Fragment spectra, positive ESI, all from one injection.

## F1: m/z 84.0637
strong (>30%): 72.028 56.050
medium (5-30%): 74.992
Best ion formula, uncertain: C4H7N2+. The selected precursor is its M+1 isotope peak. Retention time: 12.1 min.

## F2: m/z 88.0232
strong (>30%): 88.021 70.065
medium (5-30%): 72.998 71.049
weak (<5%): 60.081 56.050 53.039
Unknown. Retention time: 12.1 min.

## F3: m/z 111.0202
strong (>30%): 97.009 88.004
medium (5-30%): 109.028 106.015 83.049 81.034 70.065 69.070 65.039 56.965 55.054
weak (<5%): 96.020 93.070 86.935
Unassigned. Retention time: 12.1 min.

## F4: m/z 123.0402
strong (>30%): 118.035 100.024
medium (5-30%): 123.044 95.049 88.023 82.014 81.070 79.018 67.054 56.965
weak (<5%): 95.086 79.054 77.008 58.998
Likely magnesium adduct ion: MgC4H7N2O+. Retention time: 11.8 min.

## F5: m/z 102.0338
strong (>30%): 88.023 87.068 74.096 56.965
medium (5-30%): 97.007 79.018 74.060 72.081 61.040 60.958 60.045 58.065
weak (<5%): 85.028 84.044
Unassigned. Retention time: 12.0 min.

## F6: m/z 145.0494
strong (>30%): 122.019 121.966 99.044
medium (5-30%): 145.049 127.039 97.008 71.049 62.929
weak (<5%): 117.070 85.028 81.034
Composition C6H9O4+; not identified further. May be an in-source fragment. Much of the strong signal is not assigned to this ion. Retention time: 11.8 min.

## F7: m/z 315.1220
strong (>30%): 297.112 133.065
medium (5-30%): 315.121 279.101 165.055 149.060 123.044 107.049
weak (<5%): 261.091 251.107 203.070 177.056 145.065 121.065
[M+H]+ of C18H18O5; a weak lead is 6-Hydroxyenterolactone, O=C1OCC(Cc2cccc(O)c2)C1Cc1cc(O)ccc1O or something close to it. Likely class: Furanoid lignans. Retention time: 11.7 min.
Candidates for C18H18O5 [M+H]+, with the chance of each: 5-Hydroxyenterolactone, O=C1OCC(Cc2cccc(O)c2)C1Cc1cc(O)cc(O)c1, p=26% | 4'-Hydroxyenterolactone, O=C1OCC(Cc2ccc(O)c(O)c2)C1Cc1cccc(O)c1, p=10% | 4-Hydroxyenterolactone, O=C1OCC(Cc2cccc(O)c2)C1Cc1ccc(O)c(O)c1, p=8% | 6'-Hydroxyenterolactone, O=C1OCC(Cc2cc(O)ccc2O)C1Cc1cccc(O)c1, p=4% | 6-Hydroxyenterolactone, O=C1OCC(Cc2cccc(O)c2)C1Cc1cc(O)ccc1O, p=4% | other, p=48%
Peaks: 107.049 C7H7O+ | 123.044 C7H7O2+ | 133.065 C9H9O+ | 145.065 C10H9O+ | 149.060 C9H9O2+ | 165.055 C9H9O3+ | 279.101 C18H15O3+ (2 H2O lost) | 297.112 C18H17O4+ (H2O lost) | 315.121 precursor

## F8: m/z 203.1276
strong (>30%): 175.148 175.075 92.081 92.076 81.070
Best ion formula, uncertain: C10H19O4+. This scan alone may not settle the call. Retention time: 11.9 min.

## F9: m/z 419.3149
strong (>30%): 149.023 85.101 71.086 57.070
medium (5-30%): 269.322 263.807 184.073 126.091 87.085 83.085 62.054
C26H43O4+; most likely C26H42O4 as [M+H]+. No structure assigned. Likely class: Benzene and substituted derivatives. Retention time: 11.8 min.
Candidates for C26H42O4 [M+H]+, with the chance of each: Diisononyl phthalate, CC(C)CCCCCCOC(=O)c1ccccc1C(=O)OCCCCCCC(C)C, p=30% | Bis(3,5,5-trimethylhexyl) phthalate, CC(CCOC(=O)c1ccccc1C(=O)OCCC(C)CC(C)(C)C)CC(C)(C)C, p=5% | bis(2,4-dimethylheptyl) benzene-1,2-dicarboxylate, CCCC(C)CC(C)COC(=O)c1ccccc1C(=O)OCC(C)CC(C)CCC, p=3% | other, p=62%
Peaks: 57.070 C4H9+ | 71.086 C5H11+ | 83.085 C6H11+ | 85.101 C6H13+ | 149.023 C8H5O3+

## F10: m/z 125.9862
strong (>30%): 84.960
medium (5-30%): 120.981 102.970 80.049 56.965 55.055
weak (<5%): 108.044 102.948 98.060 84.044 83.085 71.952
Likely calcium adduct ion: CaC3H4NO2+. Retention time: 12.2 min.

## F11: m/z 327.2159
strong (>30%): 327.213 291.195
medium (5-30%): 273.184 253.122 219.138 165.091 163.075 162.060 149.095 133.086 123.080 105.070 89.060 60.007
Ranked ion formulas (unconfirmed): C18H31O5+, score 0.60. If C18H31O5+: peaks explained: 291.195 C18H27O3+, 273.184 C18H25O2+, 165.091 C10H13O2+, 163.075 C10H11O2+, 149.095 C10H13O+, 123.080 C8H11O+, 105.070 C8H9+. Precursor loses 2 H2O to 291.195, 3 H2O to 273.184. Retention time: 11.7 min.

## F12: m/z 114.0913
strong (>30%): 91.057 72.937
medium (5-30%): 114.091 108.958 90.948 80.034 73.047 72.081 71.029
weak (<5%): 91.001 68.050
Composition C6H12NO+; not identified further. Another ion of the same compound would help confirm this. Much of the strong signal is not assigned to this ion. Retention time: 12.1 min.

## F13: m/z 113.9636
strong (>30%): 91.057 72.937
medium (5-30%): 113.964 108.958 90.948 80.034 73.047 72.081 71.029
Likely iron adduct ion: FeC2H4NO+. This scan alone may not settle the call. Retention time: 12.1 min.

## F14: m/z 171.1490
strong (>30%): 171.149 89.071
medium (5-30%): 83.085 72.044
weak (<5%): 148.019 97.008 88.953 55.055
C9H19N2O+; most likely C9H18N2O as [M+H]+. No structure assigned. Retention time: 11.8 min.
Candidates for C9H18N2O [M+H]+, with the chance of each: 3-Cyclohexyl-1,1-dimethylurea, CN(C)C(=O)NC1CCCCC1, p=28% | other, p=72%
Peaks: 72.044 C3H6NO+ (C6H13N lost) | 83.085 C6H11+ (C3H8N2O lost) | 89.071 C3H9N2O+ (C6H10 lost) | 171.149 precursor

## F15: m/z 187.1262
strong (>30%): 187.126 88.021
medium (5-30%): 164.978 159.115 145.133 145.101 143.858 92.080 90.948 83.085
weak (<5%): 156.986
C9H19N2S+; most likely C9H18N2S as [M+H]+. No structure assigned. Retention time: 11.7 min.
Candidates for C9H18N2S [M+H]+, with the chance of each: CSCC(N)=NC1CCCCC1 (in silico), p=5% | 3-butyl-2,3,6,7-tetrahydro-1,4-thiazepin-5-amine, CCCCC1CSCCC(N)=N1, p=4% | N,4-diethyl-4-methyl-1,3-thiazinan-2-imine, CCN=C1NC(C)(CC)CCS1, p=4% | other, p=87%
Peaks: 83.085 C6H11+ | 88.021 C3H6NS+ (C6H13N lost) | 187.126 precursor

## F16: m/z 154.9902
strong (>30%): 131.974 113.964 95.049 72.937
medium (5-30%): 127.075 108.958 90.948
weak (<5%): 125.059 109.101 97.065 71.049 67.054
Likely inorganic or metal-containing ion. Retention time: 12.1 min.

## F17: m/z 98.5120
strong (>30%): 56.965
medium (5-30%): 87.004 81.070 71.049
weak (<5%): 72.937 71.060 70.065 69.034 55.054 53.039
Not annotated. Retention time: 11.8 min.

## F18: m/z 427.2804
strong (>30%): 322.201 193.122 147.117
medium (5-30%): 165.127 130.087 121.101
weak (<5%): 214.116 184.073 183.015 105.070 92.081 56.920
C22H39N2O6+; most likely C22H35NO6 as [M+NH4]+. No structure assigned. Retention time: 12.0 min.
Peaks: 121.101 C9H13+ | 130.087 C6H12NO2+ | 147.117 C11H15+ | 165.127 C11H17O+ | 193.122 C12H17O2+ | 322.201 C18H28NO4+

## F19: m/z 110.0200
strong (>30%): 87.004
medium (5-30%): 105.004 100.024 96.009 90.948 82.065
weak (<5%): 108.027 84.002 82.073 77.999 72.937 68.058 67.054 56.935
Likely magnesium adduct ion: MgC2H4N3O+. Retention time: 12.0 min.

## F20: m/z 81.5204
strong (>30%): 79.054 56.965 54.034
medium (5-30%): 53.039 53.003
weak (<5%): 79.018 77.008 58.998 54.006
Unassigned. Retention time: 12.2 min.

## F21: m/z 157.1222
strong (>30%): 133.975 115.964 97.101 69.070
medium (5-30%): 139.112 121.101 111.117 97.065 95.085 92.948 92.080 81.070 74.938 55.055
C9H17O2+; most likely C9H16O2 as [M+H]+. No structure assigned. Retention time: 11.8 min.
Candidates for C9H16O2 [M+H]+, with the chance of each: Delta-nonalactone, CCCCC1CCCC(=O)O1, p=10% | Allyl hexanoate, C=CCOC(=O)CCCCC, p=8% | Hept-trans-2-en-1-yl acetate, CCCCC=CCOC(C)=O, p=6% | 8-ethyloxocan-2-one, CCC1CCCCCC(=O)O1, p=6% | -Nonanolactone, CCCCCC1CCC(=O)O1, p=5% | other, p=65%
Peaks: 55.055 C4H7+ | 69.070 C5H9+ (C4H8O2 lost) | 81.070 C6H9+ (C3H8O2 lost) | 95.085 C7H11+ (C2H6O2 lost) | 97.065 C6H9O+ (C3H8O lost) | 97.101 C7H13+ (C2H4O2 lost) | 111.117 C8H15+ (CH2O2 lost) | 121.101 C9H13+ (2 H2O lost) | 139.112 C9H15O+ (H2O lost)

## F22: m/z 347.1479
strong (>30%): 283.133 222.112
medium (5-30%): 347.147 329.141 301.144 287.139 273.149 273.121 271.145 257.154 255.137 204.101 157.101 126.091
Precursor loses CH2O2 + H2O to 283.133, C2H2O3 to 273.149. Low-mass fragments fit 157.101 C12H13+, 126.091 C7H12NO+. Retention time: 12.1 min.

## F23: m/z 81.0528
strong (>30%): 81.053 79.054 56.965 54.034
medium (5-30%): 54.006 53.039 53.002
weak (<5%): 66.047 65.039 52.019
Not annotated. Retention time: 12.1 min.

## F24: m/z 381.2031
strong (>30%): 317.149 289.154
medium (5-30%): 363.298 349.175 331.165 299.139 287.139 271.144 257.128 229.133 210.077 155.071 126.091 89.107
Low-mass fragments fit 155.071 C8H11O3+, 126.091 C7H12NO+, 89.107 C4H13N2+. Retention time: 12.2 min.

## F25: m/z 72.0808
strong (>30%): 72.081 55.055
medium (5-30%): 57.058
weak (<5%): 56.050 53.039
Composition C4H10N+; not identified further. May be an in-source fragment. Retention time: 11.9 min.
Peaks: 55.055 C4H7+ (NH3 lost) | 72.081 precursor

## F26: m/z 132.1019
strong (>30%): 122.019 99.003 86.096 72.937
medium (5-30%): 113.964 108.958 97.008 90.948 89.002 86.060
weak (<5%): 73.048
C6H14NO2+; most likely C6H13NO2 as [M+H]+. No structure assigned. Much of the strong signal is not assigned to this ion. Retention time: 11.7 min.

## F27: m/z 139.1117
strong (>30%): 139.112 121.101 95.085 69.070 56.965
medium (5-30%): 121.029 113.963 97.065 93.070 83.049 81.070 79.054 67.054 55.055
Composition C9H15O+; not identified further. Retention time: 12.0 min.
Candidates, with the chance of each: Trans,cis-2,6-Nonadienal, CCC=CCCC=CC=O as [M+H]+, p=10% | 4-Hydroxynonenal, CCCCCC(O)C=CC=O as [M+H-H2O]+, p=5% | 2-prop-2-enylcyclohexan-1-one, C=CCC1CCCCC1=O as [M+H]+, p=3% | other, p=82%
Peaks: 55.055 C4H7+ (C5H8O lost) | 67.054 C5H7+ (C4H8O lost) | 69.070 C5H9+ (C4H6O lost) | 79.054 C6H7+ (C3H8O lost) | 81.070 C6H9+ (C3H6O lost) | 83.049 C5H7O+ (C4H8 lost) | 93.070 C7H9+ (C2H6O lost) | 95.085 C7H11+ (C2H4O lost) | 97.065 C6H9O+ (C3H6 lost) | 121.101 C9H13+ (H2O lost) | 139.112 precursor

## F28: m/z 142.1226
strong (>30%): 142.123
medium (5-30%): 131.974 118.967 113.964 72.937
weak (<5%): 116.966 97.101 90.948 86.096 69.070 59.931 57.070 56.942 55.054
Best ion formula, uncertain: C8H16NO+. Retention time: 11.6 min.

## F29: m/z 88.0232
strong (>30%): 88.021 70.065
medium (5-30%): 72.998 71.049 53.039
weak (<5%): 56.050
Not annotated. Retention time: 11.6 min.

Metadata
Organism: Homo sapiens
Material: stool
Extract: lyophilized
Method: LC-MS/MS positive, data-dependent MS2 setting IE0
Treatment: vegan diet
Data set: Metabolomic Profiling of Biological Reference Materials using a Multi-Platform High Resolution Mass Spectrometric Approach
Tags: Metabolomics, Biofluid
Accession: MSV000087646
